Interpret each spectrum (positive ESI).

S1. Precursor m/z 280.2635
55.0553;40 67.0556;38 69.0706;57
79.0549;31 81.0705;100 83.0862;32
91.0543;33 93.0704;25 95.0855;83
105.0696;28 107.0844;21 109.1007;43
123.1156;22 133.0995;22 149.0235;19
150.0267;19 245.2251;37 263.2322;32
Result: Neutral losses: H2O + NH3 to 245.2251. Tentatively the lipid FA 18:2 amide (C18H33NO, [M+H]+). RT 7.6 min.

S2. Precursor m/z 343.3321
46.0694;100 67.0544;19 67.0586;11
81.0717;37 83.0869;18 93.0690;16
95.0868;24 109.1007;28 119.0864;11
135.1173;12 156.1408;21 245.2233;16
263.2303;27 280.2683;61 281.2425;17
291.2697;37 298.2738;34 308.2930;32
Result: Neutral losses: H2O + NH3 to 308.2930, C2H7N to 298.2738. By mass alone: 95.0868 C7H11+, 83.0869 C6H11+, 81.0717 C6H9+. No confident formula. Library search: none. RT 7.6 min.

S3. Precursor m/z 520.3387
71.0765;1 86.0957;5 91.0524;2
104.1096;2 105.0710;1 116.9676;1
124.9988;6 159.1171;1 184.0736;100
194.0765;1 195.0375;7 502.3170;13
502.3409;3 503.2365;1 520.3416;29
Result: Tentatively the lipid LPC 18:2 (C26H50NO7P, [M+H]+). RT 7.6 min.

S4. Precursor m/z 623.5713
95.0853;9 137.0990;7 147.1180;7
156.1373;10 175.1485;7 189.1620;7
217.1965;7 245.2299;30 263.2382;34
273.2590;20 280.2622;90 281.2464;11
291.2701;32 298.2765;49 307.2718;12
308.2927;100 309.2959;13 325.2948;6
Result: Ranked ion formulas (unconfirmed): C38H75N2O4+ 0.73. Assuming C38H75N2O4+: peaks explained: 308.2927 C20H38NO+, 298.2765 C18H36NO2+, 280.2622 C18H34NO+. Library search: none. RT 7.6 min.

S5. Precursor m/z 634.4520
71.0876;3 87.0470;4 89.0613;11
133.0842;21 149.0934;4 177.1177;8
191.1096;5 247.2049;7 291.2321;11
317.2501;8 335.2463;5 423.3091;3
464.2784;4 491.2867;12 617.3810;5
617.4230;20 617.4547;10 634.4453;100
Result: Neutral losses: NH3 to 617.4230. By mass alone: 89.0613 C4H9O2+, 71.0876 C5H11+. Commonly read as 89.0613 (polyethylene glycol unit), though other structures fit. No confident formula. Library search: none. RT 7.6 min.

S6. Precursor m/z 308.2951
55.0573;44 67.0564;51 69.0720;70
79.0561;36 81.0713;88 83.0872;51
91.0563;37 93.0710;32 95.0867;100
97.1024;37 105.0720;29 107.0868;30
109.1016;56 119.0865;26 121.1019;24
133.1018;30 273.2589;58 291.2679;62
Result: Neutral losses: NH3 to 291.2679, H2O + NH3 to 273.2589. Ion C20H38NO+, likely [M+H]+ of C20H37NO; structure open. RT 7.7 min.

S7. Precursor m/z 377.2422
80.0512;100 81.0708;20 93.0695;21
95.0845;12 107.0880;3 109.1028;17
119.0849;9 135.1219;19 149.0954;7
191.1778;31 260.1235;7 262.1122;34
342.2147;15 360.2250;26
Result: By mass alone: 109.1028 C8H13+, 81.0708 C6H9+, 80.0512 C5H6N+. No confident formula. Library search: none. RT 7.7 min.

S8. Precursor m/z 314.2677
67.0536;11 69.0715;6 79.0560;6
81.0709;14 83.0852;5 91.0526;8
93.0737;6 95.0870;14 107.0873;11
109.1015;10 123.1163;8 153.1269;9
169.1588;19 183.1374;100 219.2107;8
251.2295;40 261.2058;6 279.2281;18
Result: Fragment formulas: 183.1374 C11H19O2+, 169.1588 C11H21O+, 95.0870 C7H11+. Ion C18H36NO3+, likely [M+NH4]+ of C18H32O3; structure open. RT 7.7 min.

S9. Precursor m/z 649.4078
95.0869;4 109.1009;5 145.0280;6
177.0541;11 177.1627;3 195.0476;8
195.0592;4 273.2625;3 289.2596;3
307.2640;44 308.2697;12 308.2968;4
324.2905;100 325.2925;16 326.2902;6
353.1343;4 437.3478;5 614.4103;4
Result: Best ion formula, uncertain: C40H57O7+. This scan alone may not settle the call. Some main peaks are unassigned, so the spectrum may be mixed. RT 7.7 min.

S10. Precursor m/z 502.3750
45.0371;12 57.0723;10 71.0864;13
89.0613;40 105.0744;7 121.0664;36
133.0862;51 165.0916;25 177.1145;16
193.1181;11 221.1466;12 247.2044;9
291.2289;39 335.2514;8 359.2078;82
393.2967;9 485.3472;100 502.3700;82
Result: Neutral losses: NH3 to 485.3472. Ion C27H52NO7+, likely [M+NH4]+ of C27H48O7; structure open. RT 7.7 min.
Chance of each structure for C27H48O7 [M+NH4]+: CCCCCCC(C)(C)c1ccc(OCCOCCOCCOCCOCCOCCO)cc1 0.50; something else 0.50

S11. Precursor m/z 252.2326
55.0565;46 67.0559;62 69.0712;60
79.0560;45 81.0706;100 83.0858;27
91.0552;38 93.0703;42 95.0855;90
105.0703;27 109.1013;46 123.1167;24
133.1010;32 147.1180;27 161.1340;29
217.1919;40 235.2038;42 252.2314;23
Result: Tentatively the lipid FA 16:2 amide (C16H29NO, [M+H]+). RT 7.7 min.

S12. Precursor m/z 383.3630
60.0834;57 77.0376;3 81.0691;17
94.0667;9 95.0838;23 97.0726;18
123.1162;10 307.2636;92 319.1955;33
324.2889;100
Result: Neutral losses: C3H9N to 324.2889. Best ion formula, uncertain: C23H47N2O2+. Some main peaks are unassigned, so the spectrum may be mixed. RT 7.7 min.

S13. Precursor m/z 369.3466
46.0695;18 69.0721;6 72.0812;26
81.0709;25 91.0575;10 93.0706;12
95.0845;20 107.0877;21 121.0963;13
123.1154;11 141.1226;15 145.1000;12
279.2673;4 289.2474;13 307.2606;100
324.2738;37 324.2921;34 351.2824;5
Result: Neutral losses: C2H7N to 324.2921. Best ion formula, uncertain: C22H45N2O2+. This scan alone may not settle the call. Some main peaks are unassigned, so the spectrum may be mixed. RT 7.7 min.

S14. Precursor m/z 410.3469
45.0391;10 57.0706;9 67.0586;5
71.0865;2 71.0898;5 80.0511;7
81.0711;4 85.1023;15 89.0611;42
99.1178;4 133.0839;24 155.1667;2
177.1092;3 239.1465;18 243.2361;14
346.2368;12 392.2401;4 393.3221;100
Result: Neutral losses: NH3 to 393.3221. [M+NH4]+ of C21H44O6; a weak lead is 2-[2-[2-[2-(2-undecoxyethoxy)ethoxy]ethoxy]ethoxy]ethanol, CCCCCCCCCCCOCCOCCOCCOCCOCCO or something close to it. Likely class: Organooxygen compounds. RT 7.7 min.
Chance of each structure for C21H44O6 [M+NH4]+: 2-[2-[2-[2-(2-undecoxyethoxy)ethoxy]ethoxy]ethoxy]ethanol, CCCCCCCCCCCOCCOCCOCCOCCOCCO 0.53; CC(C)CCCCCCCCOCCOCCOCCOCCOCCO 0.06; CCCCCCCC(C)CCOCCOCCOCCOCCOCCO 0.05; CCC(C)CCCCCCCOCCOCCOCCOCCOCCO 0.05; something else 0.31

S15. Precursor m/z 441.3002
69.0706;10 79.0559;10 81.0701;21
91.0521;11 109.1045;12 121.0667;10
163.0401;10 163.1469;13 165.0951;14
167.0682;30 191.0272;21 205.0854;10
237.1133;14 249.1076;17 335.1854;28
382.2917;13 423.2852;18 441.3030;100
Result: Composition C28H41O4+; not identified further. This scan alone may not settle the call. RT 7.7 min.

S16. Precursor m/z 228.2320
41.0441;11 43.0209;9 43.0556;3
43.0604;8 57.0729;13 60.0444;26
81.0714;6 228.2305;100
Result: Ion C14H30NO+, likely [M+H]+ of C14H29NO; structure open. RT 7.7 min.

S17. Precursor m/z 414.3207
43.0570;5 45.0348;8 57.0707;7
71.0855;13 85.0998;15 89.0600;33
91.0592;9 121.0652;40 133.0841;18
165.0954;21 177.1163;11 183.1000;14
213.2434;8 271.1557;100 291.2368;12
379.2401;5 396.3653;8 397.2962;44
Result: Neutral losses: NH3 to 397.2962. Fragments: 397.2962 C23H41O5+, 271.1557 C14H23O5+. Ion C23H44NO5+, likely [M+NH4]+ of C23H40O5; structure open. RT 7.8 min.
Chance of each structure for C23H40O5 [M+NH4]+: CCCCCCC(C)(C)c1ccc(OCCOCCOCCOCCO)cc1 0.30; something else 0.70

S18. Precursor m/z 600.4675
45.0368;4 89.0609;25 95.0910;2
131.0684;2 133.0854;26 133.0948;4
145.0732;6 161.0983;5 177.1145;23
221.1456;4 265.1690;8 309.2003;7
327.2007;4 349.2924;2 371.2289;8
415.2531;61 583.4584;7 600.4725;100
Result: [M+NH4]+ of C30H62O10; a weak lead is Polidocanol, CCCCCCCCCCCCOCCOCCOCCOCCOCCOCCOCCOCCOCCO or something close to it. Likely class: Organooxygen compounds. RT 7.8 min.
Chance of each structure for C30H62O10 [M+NH4]+: Polidocanol, CCCCCCCCCCCCOCCOCCOCCOCCOCCOCCOCCOCCOCCO 0.69; something else 0.31

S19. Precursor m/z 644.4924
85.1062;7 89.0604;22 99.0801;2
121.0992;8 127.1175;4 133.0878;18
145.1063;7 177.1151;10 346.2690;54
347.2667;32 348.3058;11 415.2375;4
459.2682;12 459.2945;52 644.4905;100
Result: Fragments: 133.0878 C6H13O3+, 89.0604 C4H9O2+. Best ion formula, uncertain: C32H70NO11+. RT 7.8 min.

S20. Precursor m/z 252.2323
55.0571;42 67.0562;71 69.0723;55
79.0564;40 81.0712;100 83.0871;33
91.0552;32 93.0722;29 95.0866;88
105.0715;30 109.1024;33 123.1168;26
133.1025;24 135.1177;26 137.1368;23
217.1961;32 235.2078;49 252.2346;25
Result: Neutral losses: NH3 to 235.2078, H2O + NH3 to 217.1961. Tentatively the lipid FA 16:2 amide (C16H29NO, [M+H]+). RT 7.8 min.

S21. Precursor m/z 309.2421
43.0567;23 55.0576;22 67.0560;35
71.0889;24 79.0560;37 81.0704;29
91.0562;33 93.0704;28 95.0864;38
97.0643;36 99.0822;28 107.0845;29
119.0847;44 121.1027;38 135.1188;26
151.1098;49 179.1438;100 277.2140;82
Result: Tentatively the lipid FA 18:3;O methyl ester (C19H32O3, [M+H]+). RT 7.8 min.

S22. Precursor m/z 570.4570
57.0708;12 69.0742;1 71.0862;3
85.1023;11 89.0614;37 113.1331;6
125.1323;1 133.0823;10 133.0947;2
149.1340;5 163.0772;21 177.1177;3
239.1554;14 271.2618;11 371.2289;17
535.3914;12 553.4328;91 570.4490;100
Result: Neutral losses: NH3 to 553.4328. By mass alone: 89.0614 C4H9O2+, 85.1023 C6H13+, 57.0708 C4H9+. Commonly read as 89.0614 (polyethylene glycol unit), though other structures fit. No confident formula. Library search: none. RT 7.8 min.

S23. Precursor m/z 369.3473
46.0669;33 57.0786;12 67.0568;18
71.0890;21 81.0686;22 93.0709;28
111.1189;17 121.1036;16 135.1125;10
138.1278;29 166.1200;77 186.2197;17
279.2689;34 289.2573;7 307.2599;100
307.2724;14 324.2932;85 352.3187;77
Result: Neutral losses: NH3 to 352.3187, C2H7N to 324.2932. Best ion formula, uncertain: C22H45N2O2+. This ion alone may not settle the call. RT 7.8 min.

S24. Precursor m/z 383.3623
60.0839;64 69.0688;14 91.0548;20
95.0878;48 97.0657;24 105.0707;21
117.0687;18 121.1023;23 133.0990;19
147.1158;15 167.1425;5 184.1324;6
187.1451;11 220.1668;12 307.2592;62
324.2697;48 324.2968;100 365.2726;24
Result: Best ion formula, uncertain: C23H47N2O2+. This ion alone may not settle the call. Some main peaks are unassigned, so the spectrum may be mixed. RT 7.8 min.

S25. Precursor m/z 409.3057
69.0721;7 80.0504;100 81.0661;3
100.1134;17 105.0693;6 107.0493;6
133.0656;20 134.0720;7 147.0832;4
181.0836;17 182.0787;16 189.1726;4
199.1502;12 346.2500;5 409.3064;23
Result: By mass alone: 100.1134 C6H14N+, 80.0504 C5H6N+. No confident formula. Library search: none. RT 7.8 min.

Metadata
Acquired on: TripleTOF 5600
Study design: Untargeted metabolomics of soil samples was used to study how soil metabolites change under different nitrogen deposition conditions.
This injection: method: positive mode, TripleTOF 5600; run type: pooled QC
Study: Nitrogen deposition soil samples
Keywords: untargeted soil metabolomics
